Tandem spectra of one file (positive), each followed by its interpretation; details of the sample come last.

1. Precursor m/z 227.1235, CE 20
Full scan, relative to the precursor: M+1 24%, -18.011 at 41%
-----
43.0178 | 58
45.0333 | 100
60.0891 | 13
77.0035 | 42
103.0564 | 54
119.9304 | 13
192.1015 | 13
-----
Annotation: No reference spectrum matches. No confident formula. Small ions: 45.0333 C2H5O+, 43.0178 C2H3O+. Elutes at 12.7 min.

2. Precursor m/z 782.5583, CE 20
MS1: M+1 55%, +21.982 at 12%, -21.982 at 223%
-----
60.0800 | 14 C3H10N+
166.0600 | 13
184.0699 | 100
185.0718 | 17
325.3388 | 4
376.1978 | 4
393.2921 | 6
527.3251 | 11
577.5114 | 5
598.5447 | 8
599.4913 | 6
608.1770 | 5
666.4741 | 4 C36H70NNaO6P+ (loss of C6H12O2)
684.8754 | 9
746.3395 | 4
782.5554 | 22 precursor
-----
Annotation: Best ion formula, uncertain: C42H82NNaO8P+. Elutes at 12.7 min.

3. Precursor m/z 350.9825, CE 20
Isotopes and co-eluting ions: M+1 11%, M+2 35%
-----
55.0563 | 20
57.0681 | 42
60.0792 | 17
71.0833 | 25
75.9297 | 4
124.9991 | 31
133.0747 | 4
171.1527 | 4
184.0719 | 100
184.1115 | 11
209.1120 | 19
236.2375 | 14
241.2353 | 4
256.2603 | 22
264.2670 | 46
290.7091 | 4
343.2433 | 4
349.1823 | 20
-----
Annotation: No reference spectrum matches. No confident formula. Small ions: 71.0833 C5H11+, 60.0792 C3H10N+, 57.0681 C4H9+. Elutes at 12.7 min.

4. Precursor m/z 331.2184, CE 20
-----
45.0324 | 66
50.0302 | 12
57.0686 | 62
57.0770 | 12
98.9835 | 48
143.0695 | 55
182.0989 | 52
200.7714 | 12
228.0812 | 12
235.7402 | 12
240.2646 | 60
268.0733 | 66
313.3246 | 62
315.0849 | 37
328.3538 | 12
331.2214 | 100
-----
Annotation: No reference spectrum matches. No confident formula. Small ions: 57.0686 C4H9+, 45.0324 C2H5O+. Elutes at 12.7 min.

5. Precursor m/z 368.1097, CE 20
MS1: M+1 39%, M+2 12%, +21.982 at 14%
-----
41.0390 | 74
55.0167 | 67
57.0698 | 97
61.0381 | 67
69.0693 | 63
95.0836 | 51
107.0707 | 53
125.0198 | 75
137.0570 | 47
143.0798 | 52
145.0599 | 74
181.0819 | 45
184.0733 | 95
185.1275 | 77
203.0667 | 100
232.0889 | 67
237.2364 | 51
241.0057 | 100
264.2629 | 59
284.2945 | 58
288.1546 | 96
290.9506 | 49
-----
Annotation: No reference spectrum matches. No confident formula. Precursor loses SO3 to 288.1546. Small ions: 69.0693 C5H9+, 57.0698 C4H9+, 55.0167 C3H3O+, 41.0390 C3H5+. Elutes at 12.7 min.

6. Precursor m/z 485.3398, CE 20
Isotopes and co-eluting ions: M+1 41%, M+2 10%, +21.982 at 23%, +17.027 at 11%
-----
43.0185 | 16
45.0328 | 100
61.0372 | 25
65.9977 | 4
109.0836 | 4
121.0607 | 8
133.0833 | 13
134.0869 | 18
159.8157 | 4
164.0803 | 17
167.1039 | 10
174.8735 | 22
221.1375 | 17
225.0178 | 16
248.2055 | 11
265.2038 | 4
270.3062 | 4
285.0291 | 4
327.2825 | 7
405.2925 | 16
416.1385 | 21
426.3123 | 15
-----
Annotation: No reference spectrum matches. No confident formula. Small ions: 45.0328 C2H5O+, 43.0185 C2H3O+. Elutes at 12.7 min.

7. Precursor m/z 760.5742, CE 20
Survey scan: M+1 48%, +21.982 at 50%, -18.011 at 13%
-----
60.0804 | 4
86.1009 | 4
124.9976 | 9 C2H6O4P+
134.9979 | 4
149.1315 | 4 C11H17+
184.0711 | 100 C5H15NO4P+
185.0746 | 8
247.1078 | 3
399.1675 | 3
577.5162 | 4 C37H69O4+ (loss of C5H14NO4P)
666.6048 | 3
758.5620 | 19
760.5746 | 23 precursor
-----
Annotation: Ion C42H83NO8P+, likely [M+H]+ of C42H82NO8P; structure open. This scan alone may not settle the call. Elutes at 12.8 min.

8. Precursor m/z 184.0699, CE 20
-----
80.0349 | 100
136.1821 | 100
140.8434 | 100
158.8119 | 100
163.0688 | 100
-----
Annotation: Best ion formula, uncertain: C5H15NO4P+. May be an in-source fragment. Much of the strong signal is not assigned to this ion. Elutes at 12.8 min.

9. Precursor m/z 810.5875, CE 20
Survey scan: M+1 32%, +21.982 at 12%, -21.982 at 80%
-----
184.0703 | 100 C5H15NO4P+
494.3846 | 3
808.5689 | 5
810.5882 | 7 precursor
-----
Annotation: Likely the lipid PC 38:4 (C46H84NO8P, [M+H]+). Elutes at 12.8 min.

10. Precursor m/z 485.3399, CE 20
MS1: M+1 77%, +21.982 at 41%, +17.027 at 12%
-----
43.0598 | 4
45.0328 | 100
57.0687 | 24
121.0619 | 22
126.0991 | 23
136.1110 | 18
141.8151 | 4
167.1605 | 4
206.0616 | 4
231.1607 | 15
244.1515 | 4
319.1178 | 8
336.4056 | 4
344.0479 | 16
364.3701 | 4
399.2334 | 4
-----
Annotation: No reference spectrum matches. No confident formula. Small ions: 57.0687 C4H9+, 45.0328 C2H5O+. Elutes at 12.8 min.

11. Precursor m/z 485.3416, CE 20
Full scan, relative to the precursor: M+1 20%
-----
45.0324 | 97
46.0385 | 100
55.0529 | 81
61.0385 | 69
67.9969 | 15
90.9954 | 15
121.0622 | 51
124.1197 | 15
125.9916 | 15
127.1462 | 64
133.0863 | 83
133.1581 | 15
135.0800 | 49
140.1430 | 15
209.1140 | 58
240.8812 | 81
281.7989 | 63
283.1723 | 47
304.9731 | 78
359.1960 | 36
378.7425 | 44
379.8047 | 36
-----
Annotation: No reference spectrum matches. No confident formula. Small ions: 140.1430 C9H18N+, 127.1462 C9H19+, 55.0529 C4H7+, 45.0324 C2H5O+. Elutes at 12.8 min.

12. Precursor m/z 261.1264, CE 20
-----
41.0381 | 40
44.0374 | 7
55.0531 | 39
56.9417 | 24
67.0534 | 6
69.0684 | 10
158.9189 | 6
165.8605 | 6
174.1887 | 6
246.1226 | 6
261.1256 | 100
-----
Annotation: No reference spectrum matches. No confident formula. Small ions: 69.0684 C5H9+, 55.0531 C4H7+, 41.0381 C3H5+. Elutes at 12.8 min.

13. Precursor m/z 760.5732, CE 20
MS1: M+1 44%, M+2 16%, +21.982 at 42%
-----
121.0259 | 4
124.9975 | 5 C2H6O4P+
167.0303 | 4
184.0703 | 100 C5H15NO4P+
185.0726 | 7
758.5574 | 14
760.5691 | 20
-----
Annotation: Ion C42H83NO8P+, likely [M+H]+ of C42H82NO8P; structure open. This scan alone may not settle the call. Elutes at 12.8 min.

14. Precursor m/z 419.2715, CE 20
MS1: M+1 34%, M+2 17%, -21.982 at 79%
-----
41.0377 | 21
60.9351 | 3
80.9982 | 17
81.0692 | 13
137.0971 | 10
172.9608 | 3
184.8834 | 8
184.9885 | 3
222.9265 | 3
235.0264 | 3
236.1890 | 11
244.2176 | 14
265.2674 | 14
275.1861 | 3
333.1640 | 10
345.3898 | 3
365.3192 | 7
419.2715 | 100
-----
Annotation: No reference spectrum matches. No confident formula. Small ions: 137.0971 C9H13O+, 41.0377 C3H5+. Elutes at 12.8 min.

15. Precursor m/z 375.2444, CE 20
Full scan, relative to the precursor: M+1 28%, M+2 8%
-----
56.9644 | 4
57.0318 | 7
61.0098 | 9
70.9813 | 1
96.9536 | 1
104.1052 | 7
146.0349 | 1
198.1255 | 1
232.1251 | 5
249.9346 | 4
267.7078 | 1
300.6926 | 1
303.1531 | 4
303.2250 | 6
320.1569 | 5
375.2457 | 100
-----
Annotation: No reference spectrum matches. Ranked ion formulas (unconfirmed): C22H35N2OS+, score 0.10. Small ions: 104.1052 C5H14NO+, 57.0318 C3H5O+. Elutes at 12.8 min.

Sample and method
Source: Homo sapiens
Instrument: Bruker TIMS tof MS
Material: urine
Extract: untreated raw urine
This injection: chromatography: Reversed phase; Bruker Intensity Solo 1.8 C18-2 (2.1 × 100 mm 1.8 μm 90 Å); factor: Metabolite peak Area; sample source: Urine
Study: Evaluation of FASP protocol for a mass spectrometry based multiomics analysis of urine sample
